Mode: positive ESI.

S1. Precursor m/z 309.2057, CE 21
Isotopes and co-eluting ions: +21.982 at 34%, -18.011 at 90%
- 55.897   9
- 85.028   14 C4H5O2+
- 115.039   26 C5H7O3+
- 142.083   11
- 162.127   10
- 183.965   10
- 193.122   11 C12H17O2+
- 207.187   12
- 221.117   37 C13H17O3+
- 234.297   10
- 234.927   11
- 253.143   25 C14H21O4+
- 306.713   10
- 309.205   100 C18H29O4+ precursor
Call: Best ion formula, uncertain: C18H29O4+. This scan alone may not settle the call. Elutes at 26.6 min.

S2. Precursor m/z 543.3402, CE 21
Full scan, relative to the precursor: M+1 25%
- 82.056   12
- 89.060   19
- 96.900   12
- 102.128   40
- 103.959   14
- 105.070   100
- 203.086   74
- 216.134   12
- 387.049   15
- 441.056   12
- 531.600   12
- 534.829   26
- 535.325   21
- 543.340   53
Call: Formula candidates: C26H47N4O8+ (51% of fragment height). Elutes at 26.6 min.

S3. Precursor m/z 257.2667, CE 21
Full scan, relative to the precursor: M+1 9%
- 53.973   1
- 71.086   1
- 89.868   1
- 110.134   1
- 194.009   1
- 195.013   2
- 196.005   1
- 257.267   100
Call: Best ion formula, uncertain: C16H34NO+. What was isolated is the M+1 isotope of that ion. Elutes at 26.6 min.

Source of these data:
Organism: Homo sapiens; human cytomegalovirus
Mass spectrometer: Thermo Orbitrap Exploris 240
Study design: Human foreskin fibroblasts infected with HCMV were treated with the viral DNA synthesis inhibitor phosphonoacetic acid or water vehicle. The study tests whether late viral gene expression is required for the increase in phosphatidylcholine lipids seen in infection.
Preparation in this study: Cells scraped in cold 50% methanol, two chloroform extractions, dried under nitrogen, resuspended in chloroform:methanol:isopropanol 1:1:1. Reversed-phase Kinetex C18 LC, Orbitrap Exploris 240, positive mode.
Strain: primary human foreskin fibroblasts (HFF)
Time: 72 hours post infection
Material: cultured primary fibroblast cells
Method: positive mode, reversed phase C18
Dose: 100 ug/mL
Treatment: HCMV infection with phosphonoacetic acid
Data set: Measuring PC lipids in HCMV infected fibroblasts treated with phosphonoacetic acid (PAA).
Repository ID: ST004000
